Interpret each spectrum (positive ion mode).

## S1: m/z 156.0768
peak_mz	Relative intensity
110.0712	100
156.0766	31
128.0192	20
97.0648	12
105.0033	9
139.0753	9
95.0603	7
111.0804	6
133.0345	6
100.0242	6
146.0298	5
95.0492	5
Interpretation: Tentatively histidine, NC(Cc1c[nH]cn1)C(=O)O (C6H9N3O2, [M+H]+). This scan alone may not settle the call. Retention 20 s.
Annotated peaks: 95.0603 C5H7N2+ | 110.0712 C5H8N3+ | 156.0766 precursor
Candidates for C6H9N3O2 [M+H]+, with the chance of each: histidine, NC(Cc1c[nH]cn1)C(=O)O, p=58% | something else, p=42%

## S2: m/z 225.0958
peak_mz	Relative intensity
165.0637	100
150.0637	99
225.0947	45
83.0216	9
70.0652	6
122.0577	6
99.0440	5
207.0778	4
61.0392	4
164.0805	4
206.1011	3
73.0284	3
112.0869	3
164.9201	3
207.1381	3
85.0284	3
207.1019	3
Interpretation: Best ion formula, uncertain: C7H14N4NaO3+. Retention 20 s.
Annotated peaks: 70.0652 C4H8N+ | 99.0440 C5H7O2+ | 122.0577 C5H9NNaO+ | 150.0637 C5H9N3NaO+ | 165.0637 C6H10N2NaO2+ | 225.0947 precursor

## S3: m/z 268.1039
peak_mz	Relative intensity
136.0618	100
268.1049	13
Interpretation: Likely Adenosine, Nc1ncnc2c1ncn2C1OC(CO)C(O)C1O (C10H13N5O4, [M+H]+). Retention 20 s.
Annotated peaks: 136.0618 C5H6N5+ protonated adenine | 268.1049 precursor
Candidates for C10H13N5O4 [M+H]+, with the chance of each: Adenosine, Nc1ncnc2c1ncn2C1OC(CO)C(O)C1O, p=80% | something else, p=20%

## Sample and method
Source given for the study: built environment
Mass spectrometer: Q Exactive
Study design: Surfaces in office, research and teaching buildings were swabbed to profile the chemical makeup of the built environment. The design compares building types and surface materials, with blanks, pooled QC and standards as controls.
Sample metadata: material: metal surface swab; surface location: stair_handrail; extract: 50% ethanol; method: C18 positive ESI Q Exactive Plus; setting: office building
Study: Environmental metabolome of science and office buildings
